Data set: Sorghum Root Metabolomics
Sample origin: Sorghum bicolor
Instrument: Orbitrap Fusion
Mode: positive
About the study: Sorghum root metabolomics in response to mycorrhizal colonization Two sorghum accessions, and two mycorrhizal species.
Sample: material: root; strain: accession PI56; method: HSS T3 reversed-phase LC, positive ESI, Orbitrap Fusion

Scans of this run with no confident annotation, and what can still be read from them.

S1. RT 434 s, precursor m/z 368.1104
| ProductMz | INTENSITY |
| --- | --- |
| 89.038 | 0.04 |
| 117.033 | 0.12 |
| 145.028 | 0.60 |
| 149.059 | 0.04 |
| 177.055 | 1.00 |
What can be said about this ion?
Formula candidates: C18H19NNaO6+, score 0.48; C13H23NO9P+, score 0.20.

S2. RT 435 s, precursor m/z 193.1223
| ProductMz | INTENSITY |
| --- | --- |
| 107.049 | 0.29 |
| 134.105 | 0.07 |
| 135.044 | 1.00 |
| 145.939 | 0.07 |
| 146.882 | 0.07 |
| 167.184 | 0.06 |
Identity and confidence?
Likely formula C12H16O2 ([M+H]+, ion C12H17O2+). Estimated probability 0.86.
Fragment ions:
107.049 = C7H7O+ (loss of C5H10O)
135.044 = C8H7O2+ (loss of C4H10)
Possible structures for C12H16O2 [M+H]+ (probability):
0.14 Benzyl isovalerate, CC(C)CC(=O)OCc1ccccc1
0.86 something else

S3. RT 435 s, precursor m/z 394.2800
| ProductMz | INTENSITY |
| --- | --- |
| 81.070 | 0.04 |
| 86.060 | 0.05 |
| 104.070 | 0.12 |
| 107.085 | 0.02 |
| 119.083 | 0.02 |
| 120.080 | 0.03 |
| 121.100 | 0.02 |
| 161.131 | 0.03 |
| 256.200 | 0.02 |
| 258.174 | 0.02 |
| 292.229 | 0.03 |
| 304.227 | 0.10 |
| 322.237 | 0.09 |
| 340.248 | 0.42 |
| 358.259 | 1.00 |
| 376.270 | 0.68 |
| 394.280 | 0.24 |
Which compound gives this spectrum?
Likely formula C19H39NO7 ([M+H]+, ion C19H40NO7+).

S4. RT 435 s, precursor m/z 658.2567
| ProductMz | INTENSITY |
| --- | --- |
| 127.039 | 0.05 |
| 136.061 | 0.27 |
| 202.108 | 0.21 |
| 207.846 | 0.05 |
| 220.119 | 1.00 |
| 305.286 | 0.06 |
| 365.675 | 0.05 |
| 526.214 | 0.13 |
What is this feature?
Formula candidates: C27H40N5O14+, score 0.20. Neutral losses: C5H8O4 to 526.214. Fragments with one fitting formula: 136.061 C5H6N5+.

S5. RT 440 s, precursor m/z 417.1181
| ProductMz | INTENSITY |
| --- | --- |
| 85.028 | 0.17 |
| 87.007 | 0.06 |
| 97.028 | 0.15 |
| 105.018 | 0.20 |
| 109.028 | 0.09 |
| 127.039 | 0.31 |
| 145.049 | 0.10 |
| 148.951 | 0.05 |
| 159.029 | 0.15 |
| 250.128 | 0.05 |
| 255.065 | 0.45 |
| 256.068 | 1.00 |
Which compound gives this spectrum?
Ion formula C21H21O9+; adduct and structure open. Likely class: Anthracenes. Estimated probability 0.99.
Fragment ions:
85.028 = C4H5O2+
87.007 = C3H3O3+
97.028 = C5H5O2+
105.018 = C3H5O4+
109.028 = C6H5O2+
127.039 = C6H7O3+
145.049 = C6H9O4+
159.029 = C6H7O5+
255.065 = C15H11O4+

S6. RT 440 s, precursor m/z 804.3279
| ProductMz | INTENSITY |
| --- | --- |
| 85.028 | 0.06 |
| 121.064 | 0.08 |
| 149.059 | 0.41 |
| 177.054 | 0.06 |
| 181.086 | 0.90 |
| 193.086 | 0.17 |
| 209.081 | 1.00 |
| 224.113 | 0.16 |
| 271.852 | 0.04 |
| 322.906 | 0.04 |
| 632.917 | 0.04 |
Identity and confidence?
Fragments with one fitting formula: 121.064 C8H9O+, 85.028 C4H5O2+.

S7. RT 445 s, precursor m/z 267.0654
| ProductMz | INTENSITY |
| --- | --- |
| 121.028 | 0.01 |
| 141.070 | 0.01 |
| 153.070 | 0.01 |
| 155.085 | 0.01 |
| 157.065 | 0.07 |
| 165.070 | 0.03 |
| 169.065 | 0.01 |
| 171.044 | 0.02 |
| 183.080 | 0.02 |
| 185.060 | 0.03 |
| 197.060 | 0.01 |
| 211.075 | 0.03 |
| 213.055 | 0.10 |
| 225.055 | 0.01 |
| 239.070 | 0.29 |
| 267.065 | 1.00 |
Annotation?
Likely formula C16H10O4 ([M+H]+, ion C16H11O4+). Estimated probability 0.73.
Fragment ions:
165.070 = C13H9+
171.044 = C11H7O2+ (loss of C5H4O2)
183.080 = C13H11O+ (loss of C3O3)
185.060 = C12H9O2+ (loss of C4H2O2)
211.075 = C14H11O2+ (loss of C2O2)
213.055 = C13H9O3+ (loss of C3H2O)
239.070 = C15H11O3+ (loss of CO)
267.065 = C16H11O4+ precursor

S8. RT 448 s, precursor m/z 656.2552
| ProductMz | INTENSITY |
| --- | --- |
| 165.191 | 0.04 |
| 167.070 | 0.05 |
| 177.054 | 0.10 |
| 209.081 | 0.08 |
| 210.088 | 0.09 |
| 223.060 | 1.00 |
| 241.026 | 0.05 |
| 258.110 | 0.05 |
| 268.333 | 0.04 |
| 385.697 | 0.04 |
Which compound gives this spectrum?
Tentative composition C30H42NO15+. Estimated probability 0.57.
Fragment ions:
167.070 = C9H11O3+
177.054 = C10H9O3+
209.081 = C11H13O4+
223.060 = C11H11O5+

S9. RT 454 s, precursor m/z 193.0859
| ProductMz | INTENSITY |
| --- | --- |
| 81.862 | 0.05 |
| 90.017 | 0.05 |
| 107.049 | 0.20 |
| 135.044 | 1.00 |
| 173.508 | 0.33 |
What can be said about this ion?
Likely formula C11H12O3 ([M+H]+, ion C11H13O3+). Estimated probability 0.92.
Fragment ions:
107.049 = C7H7O+ (loss of C4H6O2)
135.044 = C8H7O2+ (loss of C3H6O)
Possible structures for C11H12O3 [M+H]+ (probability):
0.28 Piperonyl acetone, CC(=O)CCc1ccc2c(c1)OCO2
0.05 Helional, CC(C=O)Cc1ccc2c(c1)OCO2
0.67 something else

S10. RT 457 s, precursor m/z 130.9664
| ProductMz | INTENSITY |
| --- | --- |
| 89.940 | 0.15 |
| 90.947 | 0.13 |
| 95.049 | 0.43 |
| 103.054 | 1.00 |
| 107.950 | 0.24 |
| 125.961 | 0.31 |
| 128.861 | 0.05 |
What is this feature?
Reads as iron adduct ion (FeC2H5NO2+). Estimated probability 0.97.

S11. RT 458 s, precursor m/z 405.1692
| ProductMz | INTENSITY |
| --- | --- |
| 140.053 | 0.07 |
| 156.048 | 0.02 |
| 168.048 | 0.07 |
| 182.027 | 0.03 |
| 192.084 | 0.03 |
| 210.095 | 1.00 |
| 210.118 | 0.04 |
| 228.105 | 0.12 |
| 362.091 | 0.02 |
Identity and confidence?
Tentative composition C17H29N2O7S+. This ion alone may not settle the call. Estimated probability 0.65.
Fragment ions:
140.053 = C7H10NS+
168.048 = C8H10NOS+
210.095 = C11H16NOS+
228.105 = C11H18NO2S+

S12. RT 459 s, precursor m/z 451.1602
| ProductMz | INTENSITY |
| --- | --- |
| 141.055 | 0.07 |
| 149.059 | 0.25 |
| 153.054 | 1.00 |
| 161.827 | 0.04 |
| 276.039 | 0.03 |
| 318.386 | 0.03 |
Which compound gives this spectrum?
Likely formula C22H26O10 ([M+H]+, ion C22H27O10+). Estimated probability 0.86.
Fragment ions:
141.055 = C7H9O3+
149.059 = C9H9O2+
153.054 = C8H9O3+

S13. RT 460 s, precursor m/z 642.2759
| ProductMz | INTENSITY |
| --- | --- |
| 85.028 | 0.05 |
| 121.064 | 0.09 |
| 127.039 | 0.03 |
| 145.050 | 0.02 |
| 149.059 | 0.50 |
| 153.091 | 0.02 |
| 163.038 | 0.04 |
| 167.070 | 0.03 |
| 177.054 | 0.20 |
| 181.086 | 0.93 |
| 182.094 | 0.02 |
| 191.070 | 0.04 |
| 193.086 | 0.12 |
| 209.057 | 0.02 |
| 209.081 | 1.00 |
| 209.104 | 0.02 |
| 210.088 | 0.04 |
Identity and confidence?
Likely formula C30H40O14 ([M+NH4]+, ion C30H44NO14+). Estimated probability 0.88.
Fragment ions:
85.028 = C4H5O2+
121.064 = C8H9O+
149.059 = C9H9O2+
177.054 = C10H9O3+
181.086 = C10H13O3+
193.086 = C11H13O3+
209.081 = C11H13O4+

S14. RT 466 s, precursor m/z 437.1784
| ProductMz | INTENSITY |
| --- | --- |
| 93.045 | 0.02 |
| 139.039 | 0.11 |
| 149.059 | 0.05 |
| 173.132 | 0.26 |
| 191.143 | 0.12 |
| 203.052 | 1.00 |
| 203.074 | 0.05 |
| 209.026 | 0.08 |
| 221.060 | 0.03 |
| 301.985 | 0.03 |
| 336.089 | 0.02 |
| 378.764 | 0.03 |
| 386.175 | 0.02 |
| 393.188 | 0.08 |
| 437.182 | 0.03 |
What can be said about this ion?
Likely formula C20H30O9 ([M+Na]+, ion C20H30NaO9+). Estimated probability 0.83.
Fragment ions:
139.039 = C7H7O3+
149.059 = C9H9O2+
173.132 = C13H17+
191.143 = C13H19O+
203.052 = C6H12NaO6+
209.026 = C4H10NaO8+
393.188 = C19H30NaO7+ (loss of CO2)
437.182 = C20H30NaO9+ precursor

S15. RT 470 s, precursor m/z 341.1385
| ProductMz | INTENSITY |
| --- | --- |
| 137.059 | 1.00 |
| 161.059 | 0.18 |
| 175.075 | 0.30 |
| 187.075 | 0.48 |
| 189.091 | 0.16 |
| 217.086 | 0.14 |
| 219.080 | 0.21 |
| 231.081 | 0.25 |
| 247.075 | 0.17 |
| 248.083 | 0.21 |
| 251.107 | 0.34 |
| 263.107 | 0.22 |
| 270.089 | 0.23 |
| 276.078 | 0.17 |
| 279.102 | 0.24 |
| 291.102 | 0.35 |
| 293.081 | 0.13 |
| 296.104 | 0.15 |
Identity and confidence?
Tentatively pinoresinol, COc1cc(C2OCC3C(c4ccc(O)c(OC)c4)OCC23)ccc1O or a related isomer (C20H22O6, [M+H-H2O]+). Estimated probability 0.66.
Fragment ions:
137.059 = C8H9O2+
161.059 = C10H9O2+
175.075 = C11H11O2+
187.075 = C12H11O2+
189.091 = C12H13O2+
217.086 = C13H13O3+
219.080 = C16H11O+
231.081 = C17H11O+
247.075 = C17H11O2+ (loss of C3H10O3)
248.083 = C17H12O2+•
251.107 = C17H15O2+ (loss of C3H6O3)
263.107 = C18H15O2+ (loss of C2H6O3)
270.089 = C16H14O4+•
276.078 = C18H12O3+•
291.102 = C19H15O3+ (loss of CH6O2)
296.104 = C18H16O4+•
Possible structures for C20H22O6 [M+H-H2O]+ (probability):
0.35 pinoresinol, COc1cc(C2OCC3C(c4ccc(O)c(OC)c4)OCC23)ccc1O
0.08 COc1cc(C2c3cc(O)c(OC)cc3CC3C(O)OCC23)ccc1O
0.07 COc1cc(C2c3cc(O)c(OC)cc3C(O)C3COCC23)ccc1O
0.50 something else

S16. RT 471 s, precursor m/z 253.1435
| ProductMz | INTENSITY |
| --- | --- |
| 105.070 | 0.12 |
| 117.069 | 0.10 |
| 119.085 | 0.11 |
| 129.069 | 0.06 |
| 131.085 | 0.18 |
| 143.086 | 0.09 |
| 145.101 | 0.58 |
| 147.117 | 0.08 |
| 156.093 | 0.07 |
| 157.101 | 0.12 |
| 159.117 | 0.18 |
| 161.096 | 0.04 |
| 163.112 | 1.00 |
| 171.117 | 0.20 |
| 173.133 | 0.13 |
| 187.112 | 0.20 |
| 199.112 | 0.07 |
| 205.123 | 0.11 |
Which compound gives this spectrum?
Likely formula C14H20O4 ([M+H]+, ion C14H21O4+). Estimated probability 0.77.
Fragment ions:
105.070 = C8H9+
117.069 = C9H9+
119.085 = C9H11+
129.069 = C10H9+
131.085 = C10H11+
143.086 = C11H11+
145.101 = C11H13+
147.117 = C11H15+
157.101 = C12H13+ (loss of C2H8O4)
159.117 = C12H15+ (loss of C2H6O4)
161.096 = C11H13O+ (loss of C3H8O3)
163.112 = C11H15O+ (loss of C3H6O3)
171.117 = C13H15+ (loss of CH6O4)
173.133 = C13H17+ (loss of CH4O4)
187.112 = C13H15O+ (loss of CH6O3)
199.112 = C14H15O+ (loss of 3 H2O)
205.123 = C13H17O2+ (loss of CH4O2)

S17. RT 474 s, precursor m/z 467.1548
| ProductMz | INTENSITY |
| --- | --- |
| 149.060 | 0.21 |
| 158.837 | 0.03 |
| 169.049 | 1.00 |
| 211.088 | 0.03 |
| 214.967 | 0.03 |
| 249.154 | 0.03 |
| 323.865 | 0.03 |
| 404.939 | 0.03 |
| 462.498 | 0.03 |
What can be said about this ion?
Tentative composition C22H27O11+. Estimated probability 0.86.
Fragment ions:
149.060 = C9H9O2+
169.049 = C8H9O4+
Possible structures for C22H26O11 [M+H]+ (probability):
0.20 COc1cc(O)c(OC2OC(CO)C(O)C(O)C2O)c2c1CCC(c1ccc(O)c(O)c1)O2
0.04 4-Acetylphenyl 2,3,4,6-Tetra-O-acetyl-glucopyranoside, CC(=O)OCC1OC(Oc2ccc(C(C)=O)cc2)C(OC(C)=O)C(OC(C)=O)C1OC(C)=O
0.76 something else

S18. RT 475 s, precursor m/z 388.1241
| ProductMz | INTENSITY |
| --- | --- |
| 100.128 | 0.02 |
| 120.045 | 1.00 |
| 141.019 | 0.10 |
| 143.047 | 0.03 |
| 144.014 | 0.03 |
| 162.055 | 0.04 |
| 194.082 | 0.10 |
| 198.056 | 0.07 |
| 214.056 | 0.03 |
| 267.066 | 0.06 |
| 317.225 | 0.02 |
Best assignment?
Likely formula C16H21NO10 ([M+H]+, ion C16H22NO10+). Estimated probability 0.82.
Fragment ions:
120.045 = C7H6NO+
141.019 = C6H5O4+
194.082 = C10H12NO3+

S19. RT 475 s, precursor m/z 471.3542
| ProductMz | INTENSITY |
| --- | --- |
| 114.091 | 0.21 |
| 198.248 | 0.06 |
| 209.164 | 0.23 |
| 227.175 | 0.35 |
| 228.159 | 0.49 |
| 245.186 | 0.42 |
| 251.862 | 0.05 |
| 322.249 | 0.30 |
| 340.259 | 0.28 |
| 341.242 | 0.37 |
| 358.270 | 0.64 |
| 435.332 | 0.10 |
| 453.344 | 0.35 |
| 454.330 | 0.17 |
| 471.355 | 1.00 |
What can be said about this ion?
Likely NCCCCCC(=O)NCCCCCC(=O)NCCCCCC(=O)NCCCCCC(=O)O (C24H46N4O5, [M+H]+). Likely class: Fatty Acyls. Estimated probability 0.76.
Fragment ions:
114.091 = C6H12NO+ (piece *C(=O)CCCCCN)
209.164 = C12H21N2O+
227.175 = C12H23N2O2+ (piece *C(=O)CCCCCNC(=O)CCCCCN)
228.159 = C12H22NO3+ (piece *CCCCCC(=O)NCCCCCC(=O)O)
245.186 = C12H25N2O3+ (piece *NCCCCCC(=O)NCCCCCC(=O)O)
322.249 = C18H32N3O2+
340.259 = C18H34N3O3+ (piece *C(=O)CCCCCNC(=O)CCCCCNC(=O)CCCCCN)
341.242 = C18H33N2O4+ (piece *CCCCCC(=O)NCCCCCC(=O)NCCCCCC(=O)O)
435.332 = C24H43N4O3+ (loss of 2 H2O)
471.355 = C24H47N4O5+ precursor
Possible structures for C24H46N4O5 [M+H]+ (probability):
0.76 NCCCCCC(=O)NCCCCCC(=O)NCCCCCC(=O)NCCCCCC(=O)O
0.24 something else

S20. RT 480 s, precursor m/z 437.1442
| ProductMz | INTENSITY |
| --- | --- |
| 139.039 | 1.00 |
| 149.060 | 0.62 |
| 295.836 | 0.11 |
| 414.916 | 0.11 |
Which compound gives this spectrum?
Likely formula C21H24O10 ([M+H]+, ion C21H25O10+). Likely class: Flavonoids. Estimated probability 0.82.
Fragment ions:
139.039 = C7H7O3+
149.060 = C9H9O2+
Possible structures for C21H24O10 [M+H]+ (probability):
0.30 OCC1OC(Oc2cc(O)c3c(c2)OC(c2ccc(O)cc2)C(O)C3)C(O)C(O)C1O
0.20 epiafzelechin 3-o-beta-d-allopyranoside, OCC1OC(OC2Cc3c(O)cc(O)cc3OC2c2ccc(O)cc2)C(O)C(O)C1O
0.50 something else

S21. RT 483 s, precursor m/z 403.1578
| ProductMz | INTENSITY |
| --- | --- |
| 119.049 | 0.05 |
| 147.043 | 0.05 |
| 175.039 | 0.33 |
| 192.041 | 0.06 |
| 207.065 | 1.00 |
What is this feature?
Likely formula C16H28O10 ([M+Na]+, ion C16H28NaO10+). This scan alone may not settle the call. Estimated probability 0.92.
Fragment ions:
119.049 = C8H7O+
147.043 = C9H7O2+
175.039 = C10H7O3+
207.065 = C11H11O4+

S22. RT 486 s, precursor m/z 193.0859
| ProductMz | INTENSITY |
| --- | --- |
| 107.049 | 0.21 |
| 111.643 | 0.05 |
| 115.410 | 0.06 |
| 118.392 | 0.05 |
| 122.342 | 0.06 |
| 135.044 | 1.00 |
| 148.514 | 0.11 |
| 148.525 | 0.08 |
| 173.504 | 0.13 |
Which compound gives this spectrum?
Ion formula C11H13O3+; adduct and structure open. Estimated probability 1.00.
Fragment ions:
107.049 = C7H7O+ (loss of C4H6O2)
135.044 = C8H7O2+ (loss of C3H6O)
Possible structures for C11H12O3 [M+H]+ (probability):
0.31 Piperonyl acetone, CC(=O)CCc1ccc2c(c1)OCO2
0.04 2,2-dimethyl-4H-1,3-benzodioxine-6-carbaldehyde, CC1(C)OCc2cc(C=O)ccc2O1
0.65 something else

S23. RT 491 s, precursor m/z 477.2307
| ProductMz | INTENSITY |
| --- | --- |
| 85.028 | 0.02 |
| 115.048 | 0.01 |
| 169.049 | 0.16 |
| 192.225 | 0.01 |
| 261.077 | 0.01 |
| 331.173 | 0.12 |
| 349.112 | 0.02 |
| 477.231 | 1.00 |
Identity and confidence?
Likely formula C20H38O11 ([M+Na]+, ion C20H38NaO11+). Likely class: Fatty Acyls. This scan alone may not settle the call. Estimated probability 0.91.
Fragment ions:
85.028 = C4H5O2+
169.049 = C8H9O4+
331.173 = C14H28NaO7+
477.231 = C20H38NaO11+ precursor
Possible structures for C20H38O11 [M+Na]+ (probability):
0.08 CC(C)C(CCOC1OC(COC2OC(C)C(O)C(O)C2O)C(O)C(O)C1O)C(C)O
0.03 CCC(CCOC1OC(COC2OC(C)C(O)C(O)C2O)C(O)C(O)C1O)C(C)(C)O (in silico)
0.89 something else

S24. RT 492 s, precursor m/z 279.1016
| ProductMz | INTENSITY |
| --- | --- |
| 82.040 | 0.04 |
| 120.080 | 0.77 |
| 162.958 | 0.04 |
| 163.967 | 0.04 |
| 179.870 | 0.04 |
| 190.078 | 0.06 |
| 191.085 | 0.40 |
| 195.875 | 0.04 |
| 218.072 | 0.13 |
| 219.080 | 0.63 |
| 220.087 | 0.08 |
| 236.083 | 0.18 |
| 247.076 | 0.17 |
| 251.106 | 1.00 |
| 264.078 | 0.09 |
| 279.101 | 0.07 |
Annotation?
Neutral losses: CO to 251.106, CH4O to 247.076, C2H4O2 to 219.080. Fragments with one fitting formula: 120.080 C8H10N+.

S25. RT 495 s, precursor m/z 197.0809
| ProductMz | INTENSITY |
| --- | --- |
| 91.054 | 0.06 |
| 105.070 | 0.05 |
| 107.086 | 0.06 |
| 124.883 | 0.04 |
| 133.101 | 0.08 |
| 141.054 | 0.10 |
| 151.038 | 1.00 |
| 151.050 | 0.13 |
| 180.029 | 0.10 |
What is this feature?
Tentatively beta-Hydroxypropiovanillone, COc1cc(C(=O)CCO)ccc1O or a related isomer (C10H12O4, [M+H]+). Estimated probability 0.52.
Fragment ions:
91.054 = C7H7+
105.070 = C8H9+ (loss of C2H4O4)
107.086 = C8H11+ (loss of C2H2O4)
141.054 = C7H9O3+ (loss of C3H4O)
151.038 = C8H7O3+ (loss of C2H6O)
Possible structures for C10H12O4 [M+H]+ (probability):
0.39 beta-Hydroxypropiovanillone, COc1cc(C(=O)CCO)ccc1O
0.04 Ethyl vanillate, CCOC(=O)c1ccc(O)c(OC)c1
0.57 something else
